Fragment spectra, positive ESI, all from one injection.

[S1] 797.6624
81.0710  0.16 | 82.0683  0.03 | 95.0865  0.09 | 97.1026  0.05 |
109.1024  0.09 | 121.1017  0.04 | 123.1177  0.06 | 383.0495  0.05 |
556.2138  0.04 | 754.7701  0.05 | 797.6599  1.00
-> By mass alone: 123.1177 C9H15+, 121.1017 C9H13+. No formula scored well. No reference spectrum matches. It comes off at 448 s.

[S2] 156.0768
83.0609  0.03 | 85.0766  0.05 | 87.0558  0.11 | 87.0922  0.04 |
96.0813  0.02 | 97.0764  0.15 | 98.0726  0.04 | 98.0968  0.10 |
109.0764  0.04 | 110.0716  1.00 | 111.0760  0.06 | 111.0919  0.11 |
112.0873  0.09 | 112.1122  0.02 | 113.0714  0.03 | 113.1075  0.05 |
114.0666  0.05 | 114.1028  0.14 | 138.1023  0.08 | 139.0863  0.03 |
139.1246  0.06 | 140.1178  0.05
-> [M+H]+ of C6H9N3O2; best candidate, uncertain: histidine, NC(Cc1c[nH]cn1)C(=O)O. Estimated probability 0.54. It comes off at 449 s.
Chance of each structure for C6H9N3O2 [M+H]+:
- histidine, NC(Cc1c[nH]cn1)C(=O)O 54%
- other 46%
Peak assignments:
- 85.0766: C4H9N2+ (loss of C2HNO2)
- 87.0558: C3H7N2O+ (loss of C3H3NO)
- 97.0764: C5H9N2+ (loss of CHNO2)
- 110.0716: C5H8N3+ (loss of CH2O2)
- 112.0873: C5H10N3+ (loss of CO2)
- 114.0666: C4H8N3O+ (loss of C2H2O)

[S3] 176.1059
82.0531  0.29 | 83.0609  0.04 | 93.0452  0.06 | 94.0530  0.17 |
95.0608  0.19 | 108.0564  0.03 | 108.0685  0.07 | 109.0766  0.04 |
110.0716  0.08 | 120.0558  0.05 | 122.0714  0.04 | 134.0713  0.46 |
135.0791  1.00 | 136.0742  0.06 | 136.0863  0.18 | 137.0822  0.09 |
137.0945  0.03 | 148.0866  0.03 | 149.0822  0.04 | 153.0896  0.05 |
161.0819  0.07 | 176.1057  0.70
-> By mass alone: 137.0822 C6H9N4+, 134.0713 C7H8N3+, 120.0558 C6H6N3+, 110.0716 C5H8N3+. No formula scored well. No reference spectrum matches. It comes off at 449 s.

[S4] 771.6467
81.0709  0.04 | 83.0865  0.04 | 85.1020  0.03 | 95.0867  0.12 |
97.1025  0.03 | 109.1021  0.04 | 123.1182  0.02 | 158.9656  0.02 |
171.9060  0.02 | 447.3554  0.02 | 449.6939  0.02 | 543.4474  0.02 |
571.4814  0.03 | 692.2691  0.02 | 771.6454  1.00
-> Best ion formula, uncertain: C47H88NaO6+. It comes off at 449 s.
Peak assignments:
- 81.0709: C6H9+
- 83.0865: C6H11+
- 85.1020: C6H13+
- 95.0867: C7H11+
- 109.1021: C8H13+
- 771.6454: precursor

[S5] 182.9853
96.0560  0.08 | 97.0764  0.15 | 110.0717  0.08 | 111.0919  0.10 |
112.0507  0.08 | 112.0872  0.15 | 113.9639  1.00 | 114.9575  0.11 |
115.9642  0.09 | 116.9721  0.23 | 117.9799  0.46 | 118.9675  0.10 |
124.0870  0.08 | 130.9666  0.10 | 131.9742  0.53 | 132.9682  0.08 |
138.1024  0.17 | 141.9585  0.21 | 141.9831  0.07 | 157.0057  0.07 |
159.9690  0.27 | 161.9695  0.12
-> Likely inorganic or metal-containing ion. Estimated probability 0.80. It comes off at 449 s.

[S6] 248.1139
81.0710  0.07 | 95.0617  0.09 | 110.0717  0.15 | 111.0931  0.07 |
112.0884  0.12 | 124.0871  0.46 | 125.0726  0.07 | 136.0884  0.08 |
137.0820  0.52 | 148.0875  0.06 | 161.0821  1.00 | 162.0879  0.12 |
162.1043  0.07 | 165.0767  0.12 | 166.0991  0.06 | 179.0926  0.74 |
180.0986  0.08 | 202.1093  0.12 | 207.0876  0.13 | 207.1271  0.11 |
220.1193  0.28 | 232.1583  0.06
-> Best ion formula, uncertain: C11H14N5O2+. Estimated probability 0.61. It comes off at 450 s.
Peak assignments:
- 81.0710: C6H9+
- 110.0717: C5H8N3+
- 124.0871: C6H10N3+
- 137.0820: C6H9N4+
- 148.0875: C8H10N3+
- 161.0821: C8H9N4+ (loss of C3H5NO2)
- 165.0767: C7H9N4O+ (loss of C4H5NO)
- 179.0926: C8H11N4O+ (loss of C3H3NO)
- 202.1093: C10H12N5+ (loss of CH2O2)
- 207.0876: C9H11N4O2+ (loss of C2H3N)
- 220.1193: C10H14N5O+ (loss of CO)

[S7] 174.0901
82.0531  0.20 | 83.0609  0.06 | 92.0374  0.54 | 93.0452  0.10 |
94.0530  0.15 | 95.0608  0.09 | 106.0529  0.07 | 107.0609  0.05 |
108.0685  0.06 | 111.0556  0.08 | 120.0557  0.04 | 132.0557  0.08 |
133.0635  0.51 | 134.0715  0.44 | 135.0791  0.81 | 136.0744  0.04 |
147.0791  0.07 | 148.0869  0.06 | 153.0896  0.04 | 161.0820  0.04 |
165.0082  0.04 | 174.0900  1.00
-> By mass alone: 134.0715 C7H8N3+, 132.0557 C7H6N3+, 107.0609 C6H7N2+. No formula scored well. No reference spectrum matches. It comes off at 450 s.

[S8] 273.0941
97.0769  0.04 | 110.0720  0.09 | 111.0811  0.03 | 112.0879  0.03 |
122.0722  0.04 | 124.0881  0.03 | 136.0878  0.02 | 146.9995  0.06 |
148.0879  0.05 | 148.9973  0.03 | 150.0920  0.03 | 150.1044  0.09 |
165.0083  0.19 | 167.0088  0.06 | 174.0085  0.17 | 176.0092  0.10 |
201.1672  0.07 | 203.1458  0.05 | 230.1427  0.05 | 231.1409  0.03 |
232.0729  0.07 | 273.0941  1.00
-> By mass alone: 111.0811 C7H11O+. No formula scored well. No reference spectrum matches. It comes off at 450 s.

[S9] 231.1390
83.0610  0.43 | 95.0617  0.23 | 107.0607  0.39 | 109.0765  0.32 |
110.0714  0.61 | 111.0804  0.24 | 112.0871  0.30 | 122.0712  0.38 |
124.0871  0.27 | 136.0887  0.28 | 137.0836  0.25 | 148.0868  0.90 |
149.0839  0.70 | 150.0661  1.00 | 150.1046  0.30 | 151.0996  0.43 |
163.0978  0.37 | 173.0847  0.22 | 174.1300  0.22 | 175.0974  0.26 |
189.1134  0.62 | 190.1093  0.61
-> By mass alone: 124.0871 C6H10N3+, 112.0871 C5H10N3+, 111.0804 C7H11O+, 110.0714 C5H8N3+, 109.0765 C6H9N2+, 83.0610 C4H7N2+. Often a marker: 110.0714 (histidine immonium); isomers are possible. No formula scored well. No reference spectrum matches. It comes off at 451 s.

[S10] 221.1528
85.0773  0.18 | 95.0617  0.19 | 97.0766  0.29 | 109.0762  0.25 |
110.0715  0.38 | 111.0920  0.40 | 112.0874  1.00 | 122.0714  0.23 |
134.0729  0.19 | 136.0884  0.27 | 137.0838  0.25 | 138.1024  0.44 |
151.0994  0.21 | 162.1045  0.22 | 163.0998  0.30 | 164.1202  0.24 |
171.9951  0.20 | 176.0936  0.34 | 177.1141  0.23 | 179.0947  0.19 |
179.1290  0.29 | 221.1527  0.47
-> By mass alone: 122.0714 C6H8N3+, 112.0874 C5H10N3+, 110.0715 C5H8N3+. Often a marker: 110.0715 (histidine immonium); isomers are possible. No formula scored well. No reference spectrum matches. It comes off at 451 s.

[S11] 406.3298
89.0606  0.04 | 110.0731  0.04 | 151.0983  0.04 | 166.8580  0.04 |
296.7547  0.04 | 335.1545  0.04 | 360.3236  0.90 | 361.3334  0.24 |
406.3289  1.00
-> Best ion formula, uncertain: C23H45NNaO3+. This scan alone may not settle the call. Estimated probability 0.85. It comes off at 452 s.
Chance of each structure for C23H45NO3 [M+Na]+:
- Serinolamide A, CCCCCCCCCCCCCC=CCCC(=O)N(C)C(CO)COC 26%
- 11-(dodecanoylamino)undecanoic acid, CCCCCCCCCCCC(=O)NCCCCCCCCCCC(=O)O 3%
- other 71%
Peak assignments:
- 360.3236: C22H43NNaO+ (loss of CH2O2)
- 406.3289: precursor

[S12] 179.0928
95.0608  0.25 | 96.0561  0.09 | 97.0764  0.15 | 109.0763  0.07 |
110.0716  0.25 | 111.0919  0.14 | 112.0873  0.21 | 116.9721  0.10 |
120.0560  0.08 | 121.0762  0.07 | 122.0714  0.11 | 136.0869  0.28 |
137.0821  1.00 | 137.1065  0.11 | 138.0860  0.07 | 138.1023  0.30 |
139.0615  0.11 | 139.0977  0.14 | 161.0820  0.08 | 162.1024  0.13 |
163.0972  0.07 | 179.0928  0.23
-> Likely formula C8H10N4O ([M+H]+, ion C8H11N4O+). Estimated probability 0.83. It comes off at 452 s.
Peak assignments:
- 95.0608: C5H7N2+ (loss of C3H4N2O)
- 96.0561: C4H6N3+ (loss of C4H5NO)
- 97.0764: C5H9N2+ (loss of C3H2N2O)
- 109.0763: C6H9N2+ (loss of C2H2N2O)
- 110.0716: C5H8N3+ (loss of C3H3NO)
- 111.0919: C6H11N2+ (loss of C2N2O)
- 112.0873: C5H10N3+ (loss of C3HNO)
- 120.0560: C6H6N3+ (loss of C2H5NO)
- 121.0762: C7H9N2+ (loss of CH2N2O)
- 122.0714: C6H8N3+ (loss of C2H3NO)
- 136.0869: C7H10N3+ (loss of HNCO)
- 137.0821: C6H9N4+ (loss of C2H2O)
- 139.0615: C5H7N4O+ (loss of C3H4)
- 161.0820: C8H9N4+ (loss of H2O)
- 179.0928: precursor

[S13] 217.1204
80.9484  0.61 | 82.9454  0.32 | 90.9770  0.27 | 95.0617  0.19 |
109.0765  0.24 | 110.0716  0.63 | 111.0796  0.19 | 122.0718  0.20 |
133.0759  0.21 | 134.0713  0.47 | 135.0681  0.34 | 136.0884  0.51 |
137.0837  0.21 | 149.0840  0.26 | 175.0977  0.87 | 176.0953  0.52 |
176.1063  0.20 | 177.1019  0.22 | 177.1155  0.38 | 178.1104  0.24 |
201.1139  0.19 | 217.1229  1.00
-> By mass alone: 134.0713 C7H8N3+, 122.0718 C6H8N3+, 110.0716 C5H8N3+, 109.0765 C6H9N2+. Often a marker: 110.0716 (histidine immonium); isomers are possible. No formula scored well. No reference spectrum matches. It comes off at 453 s.

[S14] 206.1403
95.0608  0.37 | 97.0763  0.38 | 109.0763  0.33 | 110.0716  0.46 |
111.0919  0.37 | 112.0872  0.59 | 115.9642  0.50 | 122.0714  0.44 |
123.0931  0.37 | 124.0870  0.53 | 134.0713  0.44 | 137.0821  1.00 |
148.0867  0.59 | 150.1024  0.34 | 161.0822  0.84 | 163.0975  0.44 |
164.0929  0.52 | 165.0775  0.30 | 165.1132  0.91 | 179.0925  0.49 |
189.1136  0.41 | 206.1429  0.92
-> Precursor loses NH3 to 189.1136, C3H6 to 164.0929, C2H7N to 161.0822. By mass alone: 150.1024 C8H12N3+, 148.0867 C8H10N3+, 134.0713 C7H8N3+, 124.0870 C6H10N3+, 122.0714 C6H8N3+, 112.0872 C5H10N3+, 111.0919 C6H11N2+, 110.0716 C5H8N3+, 109.0763 C6H9N2+, 97.0763 C5H9N2+, 95.0608 C5H7N2+. Often a marker: 110.0716 (histidine immonium); isomers are possible. No formula scored well. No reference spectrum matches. It comes off at 454 s.

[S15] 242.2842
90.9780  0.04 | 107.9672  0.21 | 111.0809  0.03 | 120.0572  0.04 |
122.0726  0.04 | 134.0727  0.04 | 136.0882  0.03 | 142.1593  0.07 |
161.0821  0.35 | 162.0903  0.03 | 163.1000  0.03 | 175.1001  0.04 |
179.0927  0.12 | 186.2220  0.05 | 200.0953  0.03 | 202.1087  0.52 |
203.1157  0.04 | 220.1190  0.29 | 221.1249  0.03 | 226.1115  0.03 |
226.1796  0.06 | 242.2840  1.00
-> Best ion formula, uncertain: C16H36N+. Much of the strong signal is not assigned to this ion. It comes off at 455 s.

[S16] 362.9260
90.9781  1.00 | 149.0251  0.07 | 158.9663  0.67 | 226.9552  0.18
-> Likely salt cluster ion: C5H5O10Na6+. Estimated probability 0.94. It comes off at 455 s.

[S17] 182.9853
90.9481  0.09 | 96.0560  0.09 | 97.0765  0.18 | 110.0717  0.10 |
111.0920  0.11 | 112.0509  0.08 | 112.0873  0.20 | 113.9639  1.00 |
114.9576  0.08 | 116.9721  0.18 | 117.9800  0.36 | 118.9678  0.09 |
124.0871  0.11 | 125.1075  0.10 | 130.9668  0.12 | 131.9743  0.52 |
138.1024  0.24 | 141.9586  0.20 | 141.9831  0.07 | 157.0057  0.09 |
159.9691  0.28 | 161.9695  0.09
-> Likely inorganic or metal-containing ion. Estimated probability 0.80. It comes off at 456 s.

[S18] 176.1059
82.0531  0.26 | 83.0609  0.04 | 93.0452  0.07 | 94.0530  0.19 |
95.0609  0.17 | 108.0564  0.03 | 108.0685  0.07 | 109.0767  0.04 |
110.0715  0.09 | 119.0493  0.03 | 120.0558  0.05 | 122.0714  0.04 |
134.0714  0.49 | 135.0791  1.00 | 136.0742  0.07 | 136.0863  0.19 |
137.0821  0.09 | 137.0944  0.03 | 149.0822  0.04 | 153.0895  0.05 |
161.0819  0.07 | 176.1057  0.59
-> By mass alone: 137.0821 C6H9N4+, 134.0714 C7H8N3+, 110.0715 C5H8N3+. No formula scored well. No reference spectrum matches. It comes off at 456 s.

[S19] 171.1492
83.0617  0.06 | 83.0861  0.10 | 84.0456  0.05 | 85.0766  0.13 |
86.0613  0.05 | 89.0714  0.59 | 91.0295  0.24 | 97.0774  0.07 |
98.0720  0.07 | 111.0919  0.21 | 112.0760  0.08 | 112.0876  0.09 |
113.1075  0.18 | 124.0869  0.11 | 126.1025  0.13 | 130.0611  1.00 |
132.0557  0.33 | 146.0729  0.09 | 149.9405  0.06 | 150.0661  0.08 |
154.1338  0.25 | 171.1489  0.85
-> Best ion formula, uncertain: C9H19N2O+. This scan alone may not settle the call. It comes off at 456 s.

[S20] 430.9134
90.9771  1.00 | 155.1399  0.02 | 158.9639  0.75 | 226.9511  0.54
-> Likely salt cluster ion: C6H6O12Na7+. Estimated probability 0.84. It comes off at 457 s.

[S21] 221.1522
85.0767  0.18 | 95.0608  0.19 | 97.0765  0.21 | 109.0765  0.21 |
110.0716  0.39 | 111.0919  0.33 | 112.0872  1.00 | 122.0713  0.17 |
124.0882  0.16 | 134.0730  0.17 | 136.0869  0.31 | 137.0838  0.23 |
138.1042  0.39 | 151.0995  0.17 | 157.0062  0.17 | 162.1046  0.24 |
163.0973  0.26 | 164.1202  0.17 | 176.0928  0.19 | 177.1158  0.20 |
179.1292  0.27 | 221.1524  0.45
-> By mass alone: 136.0869 C7H10N3+, 122.0713 C6H8N3+, 112.0872 C5H10N3+, 110.0716 C5H8N3+, 85.0767 C4H9N2+. Often a marker: 110.0716 (histidine immonium); isomers are possible. No formula scored well. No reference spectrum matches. It comes off at 457 s.

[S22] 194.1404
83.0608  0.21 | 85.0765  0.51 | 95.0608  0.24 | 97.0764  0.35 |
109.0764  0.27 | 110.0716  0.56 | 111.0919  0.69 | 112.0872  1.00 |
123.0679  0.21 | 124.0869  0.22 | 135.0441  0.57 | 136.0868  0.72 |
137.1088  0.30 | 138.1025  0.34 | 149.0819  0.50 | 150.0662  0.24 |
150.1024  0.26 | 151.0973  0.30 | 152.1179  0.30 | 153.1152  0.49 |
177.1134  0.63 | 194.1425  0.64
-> Precursor loses NH3 to 177.1134, C2H7N to 149.0819. Formula candidates: C9H16N5+ (score 0.71, explains 67%). Top candidate: [M+H]+ of C9H15N5. Under C9H16N5+: main product ions: 152.1179 C8H14N3+, 151.0973 C7H11N4+, 150.1024 C8H12N3+, 149.0819 C7H9N4+, 138.1025 C7H12N3+, 136.0868 C7H10N3+, 124.0869 C6H10N3+, 112.0872 C5H10N3+, 111.0919 C6H11N2+, 110.0716 C5H8N3+, 109.0764 C6H9N2+, 97.0764 C5H9N2+, 95.0608 C5H7N2+, 85.0765 C4H9N2+, 83.0608 C4H7N2+. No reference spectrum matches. It comes off at 458 s.

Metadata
Listed for the study as a whole: Homo sapiens, environmental samples
Instrument: Orbitrap (Q-Exactive)
Study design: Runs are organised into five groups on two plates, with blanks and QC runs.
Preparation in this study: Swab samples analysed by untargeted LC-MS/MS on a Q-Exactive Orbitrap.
Material: swab
MassIVE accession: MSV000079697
